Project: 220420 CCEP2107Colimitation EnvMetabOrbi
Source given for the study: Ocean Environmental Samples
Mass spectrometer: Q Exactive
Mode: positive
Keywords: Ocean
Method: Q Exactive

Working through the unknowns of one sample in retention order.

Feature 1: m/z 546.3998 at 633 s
strong (>30%): 89.0599 121.0649 [C8H9O+] 133.0861 291.2323 [C19H31O2+]
medium (5-30%): 85.1014 [C6H13+] 147.0808 [C10H11O+] 165.0913 [C10H13O2+] 177.1126 247.2058 [C17H27O+] 403.2331 [C20H35O8+]
Result: [M+NH4]+ of C29H52O8; a weak lead is CCCCCCCCCc1ccc(OCCOCCOCCOCCOCCOCCOCCO)cc1 or something close to it. Class: Benzene and substituted derivatives.
Candidates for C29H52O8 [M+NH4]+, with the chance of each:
CCCCCCCCCc1ccc(OCCOCCOCCOCCOCCOCCOCCO)cc1 (22%)
CCCCCCC(C)(C)c1ccc(OCCOCCOCCOCCOCCOCCOCCO)cc1 (18%)
something else (60%)

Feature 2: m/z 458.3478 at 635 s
strong (>30%): 89.0598 121.0649 [C8H9O+] 133.0860 165.0911 [C10H13O2+] 315.1805 [C16H27O6+]
medium (5-30%): 85.1013 [C6H13+] 209.1173 [C12H17O3+] 247.2058 [C17H27O+] 291.2320 441.3215 [C25H45O6+]
Result: [M+NH4]+ of C25H44O6; a weak lead is CCCCCCCCCc1ccc(OCCOCCOCCOCCOCCO)cc1 or something close to it. Class: Benzene and substituted derivatives.
Candidates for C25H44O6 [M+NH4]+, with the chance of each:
CCCCCCC(C)(C)c1ccc(OCCOCCOCCOCCOCCO)cc1 (28%)
CCCCCCCCCc1ccc(OCCOCCOCCOCCOCCO)cc1 (14%)
something else (58%)

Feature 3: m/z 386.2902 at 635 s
strong (>30%): 81.0701 [C6H9+] 91.0543 [C7H7+] 117.0700 [C9H9+] 119.0857 [C9H11+] 131.0857 [C10H11+] 145.1014 [C11H13+] 199.1485 [C15H19+] 223.1486 241.1591 273.1853 [C18H25O2+]
Result: Best ion formula, uncertain: C21H40NO5+. A better scan would help confirm this.
